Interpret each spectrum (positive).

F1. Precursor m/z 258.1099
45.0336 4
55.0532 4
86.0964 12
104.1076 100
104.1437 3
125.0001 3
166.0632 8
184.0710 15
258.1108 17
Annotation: Small ions: 104.1076 C5H14NO+, 86.0964 C5H12N+. Candidate ion formulas, none certain: C8H21NO6P+ (80% of fragment height). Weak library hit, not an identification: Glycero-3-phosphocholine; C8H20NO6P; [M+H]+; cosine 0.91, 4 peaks. tR 12.1 min.

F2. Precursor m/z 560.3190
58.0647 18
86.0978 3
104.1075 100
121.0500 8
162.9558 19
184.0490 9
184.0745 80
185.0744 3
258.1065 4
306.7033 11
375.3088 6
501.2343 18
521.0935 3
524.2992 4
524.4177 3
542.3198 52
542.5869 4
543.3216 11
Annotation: Small ions: 104.1075 C5H14NO+, 58.0647 C3H8N+. No confident formula. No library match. tR 10.0 min.

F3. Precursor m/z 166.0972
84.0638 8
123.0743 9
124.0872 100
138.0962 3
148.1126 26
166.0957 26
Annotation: Tentative composition C8H12N3O+. tR 114.6 min.
Assigned peaks: 124.0872: C6H10N3+ (C2H2O lost); 166.0957: precursor

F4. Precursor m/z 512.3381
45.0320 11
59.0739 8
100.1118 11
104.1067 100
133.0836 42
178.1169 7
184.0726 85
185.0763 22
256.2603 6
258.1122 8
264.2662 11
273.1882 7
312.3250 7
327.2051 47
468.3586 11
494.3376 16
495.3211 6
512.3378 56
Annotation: Tentatively the lipid LPC 16:0;O (C24H50NO8P, [M+H]+). This scan alone may not settle the call. tR 9.7 min.
Assigned peaks: 100.1118: C6H14N+; 104.1067: C5H14NO+; 312.3250: C20H42NO+; 512.3378: precursor

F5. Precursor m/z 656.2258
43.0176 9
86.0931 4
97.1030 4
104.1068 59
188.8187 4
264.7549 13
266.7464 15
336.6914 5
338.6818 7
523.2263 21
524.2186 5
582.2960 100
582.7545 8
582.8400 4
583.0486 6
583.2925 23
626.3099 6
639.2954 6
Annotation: Small ions: 104.1068 C5H14NO+, 43.0176 C2H3O+. No confident formula. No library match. tR 12.0 min.

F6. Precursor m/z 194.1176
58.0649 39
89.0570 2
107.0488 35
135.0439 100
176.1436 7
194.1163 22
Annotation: [M]+ of C11H16NO2; best candidate, uncertain: (4-carboxyphenyl)methyl-trimethylazanium, C[N+](C)(C)Cc1ccc(C(=O)O)cc1. tR 64.8 min.
Possible structures for C11H16NO2 [M]+ (probability): (4-carboxyphenyl)methyl-trimethylazanium, C[N+](C)(C)Cc1ccc(C(=O)O)cc1 0.57; (3-carboxyphenyl)methyl-trimethylazanium, C[N+](C)(C)Cc1cccc(C(=O)O)c1 0.06; none of these 0.37
Assigned peaks: 58.0649: C3H8N+; 107.0488: C7H7O+ (C4H9NO lost); 135.0439: C8H7O2+ (C3H9N lost); 194.1163: precursor

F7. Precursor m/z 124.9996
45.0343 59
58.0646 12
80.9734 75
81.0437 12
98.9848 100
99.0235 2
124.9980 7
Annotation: Likely formula C2H5O4P ([M+H]+, ion C2H6O4P+). tR 12.0 min.
Possible structures (probability): O=P1(O)OCCO1 as [M+H]+ 0.39; 2-Hydroxyethyl phosphate, O=P(O)(O)OCCO as [M+H-H2O]+ 0.08; none of these 0.53
Assigned peaks: 45.0343: C2H5O+ (HPO3 lost); 80.9734: H2O3P+ (C2H4O lost); 98.9848: H4O4P+ (C2H2 lost)

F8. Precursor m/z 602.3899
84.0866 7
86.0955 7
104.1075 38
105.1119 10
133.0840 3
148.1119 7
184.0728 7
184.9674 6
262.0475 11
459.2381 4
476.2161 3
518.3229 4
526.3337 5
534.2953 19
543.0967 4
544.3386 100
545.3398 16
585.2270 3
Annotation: Tentative composition C28H58N3NaO7P+. This ion alone may not settle the call. tR 12.2 min.
Assigned peaks: 86.0955: C5H12N+; 104.1075: C5H14NO+; 148.1119: C10H14N+; 526.3337: C25H50N3NaO5P+ (C3H8O2 lost); 544.3386: C26H52NNaO7P+ (C2H6N2 lost)

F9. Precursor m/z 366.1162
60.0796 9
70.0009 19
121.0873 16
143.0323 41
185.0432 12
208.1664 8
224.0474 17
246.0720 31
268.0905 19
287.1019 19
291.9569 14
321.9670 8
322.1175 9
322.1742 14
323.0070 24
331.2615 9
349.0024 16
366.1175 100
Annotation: The ion is C15H21NNaO8+. This scan alone may not settle the call. tR 31.3 min.

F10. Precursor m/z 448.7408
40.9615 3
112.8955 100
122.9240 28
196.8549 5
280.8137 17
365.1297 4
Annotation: Likely inorganic or metal-containing ion. tR 11.7 min.

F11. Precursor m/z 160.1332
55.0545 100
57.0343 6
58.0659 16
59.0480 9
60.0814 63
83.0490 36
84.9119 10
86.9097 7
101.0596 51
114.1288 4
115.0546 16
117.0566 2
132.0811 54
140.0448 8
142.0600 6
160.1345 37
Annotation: [M]+ of C8H18NO2; best candidate, uncertain: 5-Aminovaleric acid betaine, C[N+](C)(C)CCCCC(=O)[O-]. tR 10.2 min.
Possible structures for C8H17NO2 [M]+ (probability): 5-Aminovaleric acid betaine, C[N+](C)(C)CCCCC(=O)[O-] 0.66; 4-aminovaleric acid betaine, CC(CCC(=O)[O-])[N+](C)(C)C 0.05; none of these 0.29
Assigned peaks: 55.0545: C4H7+; 57.0343: C3H5O+; 58.0659: C3H8N+; 59.0480: C3H7O+; 60.0814: C3H10N+; 83.0490: C5H7O+ (C3H11NO lost); 101.0596: C5H9O2+ (C3H9N lost); 114.1288: C7H16N+ (CH2O2 lost); 160.1345: precursor

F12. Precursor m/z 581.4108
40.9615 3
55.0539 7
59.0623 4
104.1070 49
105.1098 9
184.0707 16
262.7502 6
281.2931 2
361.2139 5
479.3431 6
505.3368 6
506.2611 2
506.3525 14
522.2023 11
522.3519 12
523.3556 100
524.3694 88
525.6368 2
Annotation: Small ions: 104.1070 C5H14NO+, 55.0539 C4H7+. No confident formula. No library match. tR 12.4 min.

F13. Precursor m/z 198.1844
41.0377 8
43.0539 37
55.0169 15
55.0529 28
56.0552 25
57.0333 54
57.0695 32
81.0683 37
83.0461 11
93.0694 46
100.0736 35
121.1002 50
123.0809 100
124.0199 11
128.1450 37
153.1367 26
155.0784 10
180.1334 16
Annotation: The ion is C12H24NO+. This scan alone may not settle the call. Much of the strong signal is not assigned to this ion. tR 106.1 min.

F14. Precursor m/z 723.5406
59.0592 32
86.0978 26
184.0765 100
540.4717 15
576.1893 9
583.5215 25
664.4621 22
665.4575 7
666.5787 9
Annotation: Tentative composition C39H77N2NaO6P+. tR 10.5 min.
Assigned peaks: 59.0592: C2H7N2+; 664.4621: C36H68NNaO6P+ (C3H9N lost); 665.4575: C35H67N2NaO6P+ (C4H10 lost)

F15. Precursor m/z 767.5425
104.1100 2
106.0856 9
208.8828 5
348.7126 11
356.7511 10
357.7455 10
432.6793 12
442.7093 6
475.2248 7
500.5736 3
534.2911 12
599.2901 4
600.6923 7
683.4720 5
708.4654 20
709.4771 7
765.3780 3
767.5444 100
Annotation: Precursor loses C3H9N to 708.4654. Small ions: 106.0856 C4H12NO2+. No confident formula. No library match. tR 11.1 min.

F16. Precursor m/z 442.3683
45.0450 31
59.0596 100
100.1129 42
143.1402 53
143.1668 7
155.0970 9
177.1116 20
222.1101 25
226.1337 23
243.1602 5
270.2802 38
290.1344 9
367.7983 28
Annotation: Small ions: 100.1129 C6H14N+, 59.0596 C2H7N2+. No confident formula. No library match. tR 112.5 min.

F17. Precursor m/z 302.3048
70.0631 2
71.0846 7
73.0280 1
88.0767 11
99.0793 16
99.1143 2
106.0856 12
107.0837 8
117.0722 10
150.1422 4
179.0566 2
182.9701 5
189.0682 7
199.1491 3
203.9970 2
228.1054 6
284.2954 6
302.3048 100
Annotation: The ion is C18H40NO2+. tR 102.0 min.
Possible structures (probability): stearic acid, CCCCCCCCCCCCCCCCCC(=O)O as [M+NH4]+ 0.30; 2,2'-(Tetradecylimino)diethanol, CCCCCCCCCCCCCCN(CCO)CCO as [M+H]+ 0.05; none of these 0.65
Assigned peaks: 71.0846: C5H11+; 73.0280: C3H5O2+; 88.0767: C4H10NO+; 99.0793: C6H11O+; 106.0856: C4H12NO2+; 284.2954: C18H38NO+ (H2O lost); 302.3048: precursor

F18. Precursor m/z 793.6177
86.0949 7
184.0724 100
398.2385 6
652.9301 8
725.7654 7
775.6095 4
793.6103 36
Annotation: Likely formula C46H85N2O6P ([M+H]+, ion C46H86N2O6P+). tR 9.8 min.

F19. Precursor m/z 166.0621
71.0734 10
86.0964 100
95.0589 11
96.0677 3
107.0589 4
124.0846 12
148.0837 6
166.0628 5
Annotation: Precursor loses HPO3 to 86.0964. Small ions: 86.0964 C5H12N+. Candidate ion formulas, none certain: C5H13NO3P+ (52% of fragment height). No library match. tR 35.5 min.

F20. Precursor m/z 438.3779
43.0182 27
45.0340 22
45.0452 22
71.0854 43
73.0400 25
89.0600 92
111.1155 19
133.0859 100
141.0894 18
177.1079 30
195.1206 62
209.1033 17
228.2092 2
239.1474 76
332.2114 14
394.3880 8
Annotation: Likely formula C23H48O6 ([M+NH4]+, ion C23H52NO6+). Class: Organooxygen compounds. tR 109.8 min.
Possible structures for C23H48O6 [M+NH4]+ (probability): 2-[2-[2-[2-(2-tridecoxyethoxy)ethoxy]ethoxy]ethoxy]ethanol, CCCCCCCCCCCCCOCCOCCOCCOCCOCCO 0.44; CCCCCCCCC(CCCC)OCCOCCOCCOCCOCCO 0.03; none of these 0.53
Assigned peaks: 43.0182: C2H3O+; 45.0340: C2H5O+; 71.0854: C5H11+; 111.1155: C8H15+; 209.1033: C8H17O6+; 239.1474: C10H23O6+

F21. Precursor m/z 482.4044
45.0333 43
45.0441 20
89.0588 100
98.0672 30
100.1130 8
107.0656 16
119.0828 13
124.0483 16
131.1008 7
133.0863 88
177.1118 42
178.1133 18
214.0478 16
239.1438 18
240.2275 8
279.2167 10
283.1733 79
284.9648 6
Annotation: Likely formula C25H52O7 ([M+NH4]+, ion C25H56NO7+). Class: Organooxygen compounds. tR 109.9 min.
Possible structures for C25H52O7 [M+NH4]+ (probability): CCCCCCCCCCCCCOCCOCCOCCOCCOCCOCCO 0.12; CCCCCCCCCCCC(C)OCCOCCOCCOCCOCCOCCO (in silico) 0.07; none of these 0.81
Assigned peaks: 45.0333: C2H5O+; 279.2167: C14H31O5+; 283.1733: C12H27O7+

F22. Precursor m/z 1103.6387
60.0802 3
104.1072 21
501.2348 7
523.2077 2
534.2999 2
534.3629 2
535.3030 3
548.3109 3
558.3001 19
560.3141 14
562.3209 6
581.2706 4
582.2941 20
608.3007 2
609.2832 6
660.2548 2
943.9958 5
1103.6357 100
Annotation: Small ions: 104.1072 C5H14NO+, 60.0802 C3H10N+. No confident formula. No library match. tR 12.0 min.

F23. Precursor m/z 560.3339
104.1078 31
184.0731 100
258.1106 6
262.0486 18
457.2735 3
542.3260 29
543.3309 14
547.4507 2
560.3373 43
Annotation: Likely formula C28H50NO8P ([M+H]+, ion C28H51NO8P+). Class: Glycerophospholipids. tR 13.0 min.
Assigned peaks: 104.1078: C5H14NO+; 542.3260: C28H49NO7P+ (H2O lost); 560.3373: precursor

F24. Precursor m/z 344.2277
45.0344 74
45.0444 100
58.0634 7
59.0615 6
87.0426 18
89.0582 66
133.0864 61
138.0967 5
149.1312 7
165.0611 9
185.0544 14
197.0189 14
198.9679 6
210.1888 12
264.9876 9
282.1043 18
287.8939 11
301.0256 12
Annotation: Small ions: 133.0864 C6H13O3+, 59.0615 C2H7N2+, 45.0344 C2H5O+. Candidate ion formulas, none certain: C15H30N5O4+ (61% of fragment height). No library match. tR 41.8 min.

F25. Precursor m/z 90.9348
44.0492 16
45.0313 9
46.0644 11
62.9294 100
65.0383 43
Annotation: No confident formula. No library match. tR 55.5 min.

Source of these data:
Species: Homo sapiens
Instrument: 6545 Q-TOF LC/MS
Dose: 10 uL injection
Dataset: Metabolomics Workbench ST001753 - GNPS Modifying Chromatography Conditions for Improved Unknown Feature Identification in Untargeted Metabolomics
Keywords: GNPS
